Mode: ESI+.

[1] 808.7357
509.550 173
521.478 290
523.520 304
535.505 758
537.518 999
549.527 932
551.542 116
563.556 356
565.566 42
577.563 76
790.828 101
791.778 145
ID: Best ion formula, uncertain: C50H98NO6+. This scan alone may not settle the call. Observed at 27.6 min.

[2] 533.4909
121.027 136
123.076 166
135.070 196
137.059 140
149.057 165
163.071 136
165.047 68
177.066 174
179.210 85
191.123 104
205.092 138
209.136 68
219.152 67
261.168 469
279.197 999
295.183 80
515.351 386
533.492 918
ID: Best ion formula, uncertain: C35H65O3+. This scan alone may not settle the call. Observed at 27.7 min.

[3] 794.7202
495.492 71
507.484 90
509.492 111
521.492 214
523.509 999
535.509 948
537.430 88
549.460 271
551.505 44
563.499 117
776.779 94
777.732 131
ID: Best ion formula, uncertain: C49H96NO6+. Observed at 27.2 min.
Fragment ions: m/z 509.492 C33H65O3+; m/z 521.492 C34H65O3+; m/z 523.509 C34H67O3+; m/z 535.509 C35H67O3+; m/z 563.499 C36H67O4+

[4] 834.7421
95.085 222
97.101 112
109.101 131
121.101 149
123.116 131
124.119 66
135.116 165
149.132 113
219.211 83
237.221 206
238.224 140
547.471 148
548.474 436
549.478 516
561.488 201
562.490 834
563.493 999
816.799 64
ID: By mass alone: 149.132 C11H17+, 135.116 C10H15+, 123.116 C9H15+, 121.101 C9H13+, 109.101 C8H13+, 97.101 C7H13+, 95.085 C7H11+. Observed at 27.1 min.

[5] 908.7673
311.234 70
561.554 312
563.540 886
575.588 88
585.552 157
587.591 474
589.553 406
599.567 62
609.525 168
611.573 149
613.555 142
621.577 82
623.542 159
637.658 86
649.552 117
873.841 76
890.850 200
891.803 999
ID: Best ion formula, uncertain: C58H102NO6+. Observed at 27.3 min.

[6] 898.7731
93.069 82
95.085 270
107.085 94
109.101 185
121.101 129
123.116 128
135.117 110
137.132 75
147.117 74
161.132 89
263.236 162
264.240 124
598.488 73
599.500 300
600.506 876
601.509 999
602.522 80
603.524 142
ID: Ion formula C57H102NO6+; adduct and structure open. The selected precursor is its M+2 isotope peak. Observed at 27.2 min.

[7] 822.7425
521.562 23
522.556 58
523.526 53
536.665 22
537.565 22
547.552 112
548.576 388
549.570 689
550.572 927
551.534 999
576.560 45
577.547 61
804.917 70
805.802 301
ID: Best ion formula, uncertain: C51H98NO6+. The selected precursor is its M+2 isotope peak. Observed at 27.4 min.

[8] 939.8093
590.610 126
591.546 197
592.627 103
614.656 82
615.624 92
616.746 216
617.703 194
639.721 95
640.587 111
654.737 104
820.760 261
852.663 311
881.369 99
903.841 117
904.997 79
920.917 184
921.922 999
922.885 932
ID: Best ion formula, uncertain: C59H107N2O6+. Another ion of the same compound would help confirm this. Observed at 27.7 min.

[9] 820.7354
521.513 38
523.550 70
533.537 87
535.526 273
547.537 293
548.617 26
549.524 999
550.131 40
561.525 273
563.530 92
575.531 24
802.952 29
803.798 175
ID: C51H98NO6+; most likely C51H94O6 as [M+NH4]+. No structure assigned. (p = 0.75). Observed at 27.3 min.
Fragment ions: m/z 549.524 C36H69O3+; m/z 561.525 C37H69O3+

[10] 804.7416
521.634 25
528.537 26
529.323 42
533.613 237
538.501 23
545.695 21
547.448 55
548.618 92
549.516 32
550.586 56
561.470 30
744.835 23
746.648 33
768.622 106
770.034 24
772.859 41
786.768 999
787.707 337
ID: Best ion formula, uncertain: C51H98NO5+. Observed at 27.6 min.

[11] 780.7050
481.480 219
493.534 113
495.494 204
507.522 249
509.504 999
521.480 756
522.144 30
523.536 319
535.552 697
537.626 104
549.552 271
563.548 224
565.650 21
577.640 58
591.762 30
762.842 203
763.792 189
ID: Ion formula C48H94NO6+; adduct and structure open. This scan alone may not settle the call. Observed at 27.0 min.

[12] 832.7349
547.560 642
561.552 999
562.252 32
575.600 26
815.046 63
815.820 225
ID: Best ion formula, uncertain: C52H98NO6+. Observed at 27.0 min.

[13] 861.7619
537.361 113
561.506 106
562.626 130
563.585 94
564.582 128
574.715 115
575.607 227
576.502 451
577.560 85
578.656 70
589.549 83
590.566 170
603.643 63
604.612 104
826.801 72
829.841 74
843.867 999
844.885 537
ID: Ion formula C53H101N2O6+; adduct and structure open. Another ion of the same compound would help confirm this. Observed at 27.4 min.

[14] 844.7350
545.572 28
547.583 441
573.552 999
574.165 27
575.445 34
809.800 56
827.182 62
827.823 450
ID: Best ion formula, uncertain: C53H98NO6+. This scan alone may not settle the call. Observed at 26.9 min.

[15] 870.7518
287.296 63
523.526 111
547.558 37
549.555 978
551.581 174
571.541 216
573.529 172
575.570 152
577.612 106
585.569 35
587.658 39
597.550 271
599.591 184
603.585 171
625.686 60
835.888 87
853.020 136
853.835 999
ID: Best ion formula, uncertain: C55H100NO6+. Observed at 27.4 min.

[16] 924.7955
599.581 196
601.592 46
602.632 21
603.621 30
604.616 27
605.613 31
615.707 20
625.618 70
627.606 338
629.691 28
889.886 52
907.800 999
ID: Ion formula C59H106NO6+; adduct and structure open. Likely class: Glycerolipids. This scan alone may not settle the call. (p = 0.97). Observed at 27.6 min.
Fragment ions: m/z 601.592 C41H77O2+; m/z 627.606 C43H79O2+; m/z 907.800 C59H105NO5+•

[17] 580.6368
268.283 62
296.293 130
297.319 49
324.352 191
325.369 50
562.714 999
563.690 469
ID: Reads as inorganic or metal-containing ion. This scan alone may not settle the call. (p = 0.78). Observed at 27.1 min.

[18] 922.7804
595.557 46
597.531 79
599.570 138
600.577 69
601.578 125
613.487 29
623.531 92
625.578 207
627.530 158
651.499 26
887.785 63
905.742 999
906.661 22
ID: Best ion formula, uncertain: C59H104NO6+. Observed at 27.3 min.

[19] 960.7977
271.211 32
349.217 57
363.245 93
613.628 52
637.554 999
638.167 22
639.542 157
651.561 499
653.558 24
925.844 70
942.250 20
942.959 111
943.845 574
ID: C62H106NO6+; most likely C62H102O6 as [M+NH4]+. No structure assigned. Observed at 27.7 min.

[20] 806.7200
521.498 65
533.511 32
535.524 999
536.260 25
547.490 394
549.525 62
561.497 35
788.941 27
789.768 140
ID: Ion formula C50H96NO6+; adduct and structure open. This scan alone may not settle the call. Some main peaks are unassigned, so the spectrum may be mixed. Observed at 27.0 min.

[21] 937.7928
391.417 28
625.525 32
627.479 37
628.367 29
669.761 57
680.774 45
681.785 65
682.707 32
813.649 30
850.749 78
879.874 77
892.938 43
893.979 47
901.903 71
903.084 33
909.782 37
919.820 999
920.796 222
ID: Best ion formula, uncertain: C59H105N2O6+. Another ion of the same compound would help confirm this. Observed at 27.1 min.

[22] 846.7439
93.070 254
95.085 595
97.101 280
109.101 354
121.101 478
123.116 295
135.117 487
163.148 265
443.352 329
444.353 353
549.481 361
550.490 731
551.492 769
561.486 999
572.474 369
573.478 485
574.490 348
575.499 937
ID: Best ion formula, uncertain: C53H98NO6+. Observed at 27.2 min.

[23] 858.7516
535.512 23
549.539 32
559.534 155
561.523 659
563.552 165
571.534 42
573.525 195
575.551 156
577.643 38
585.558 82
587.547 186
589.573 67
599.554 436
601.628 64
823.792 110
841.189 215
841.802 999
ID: Best ion formula, uncertain: C54H100NO6+. Observed at 27.3 min.

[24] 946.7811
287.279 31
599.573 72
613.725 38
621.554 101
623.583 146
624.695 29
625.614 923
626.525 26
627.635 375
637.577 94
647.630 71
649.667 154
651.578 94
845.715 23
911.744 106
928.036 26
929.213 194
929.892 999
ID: Best ion formula, uncertain: C61H104NO6+. Observed at 27.1 min.

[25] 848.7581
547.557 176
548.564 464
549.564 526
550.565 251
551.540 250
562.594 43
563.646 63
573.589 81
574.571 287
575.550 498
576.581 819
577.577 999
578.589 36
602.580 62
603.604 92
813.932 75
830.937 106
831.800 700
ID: Best ion formula, uncertain: C53H100NO6+. The selected precursor is its M+2 isotope peak. Observed at 27.5 min.

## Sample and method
Source given for the study: soil microbial community
Mass spectrometer: LTQ Orbitrap Velos Pro
This injection: method: LC-MS/MS positive mode, reversed-phase lipidomics; material: arid grassland soil; treatment: rewetting with water to 19% gravimetric water; time: 30 min after wet-up
Data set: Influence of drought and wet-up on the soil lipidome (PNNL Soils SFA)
Keywords: soil lipidomics, drought, wet-up
Repository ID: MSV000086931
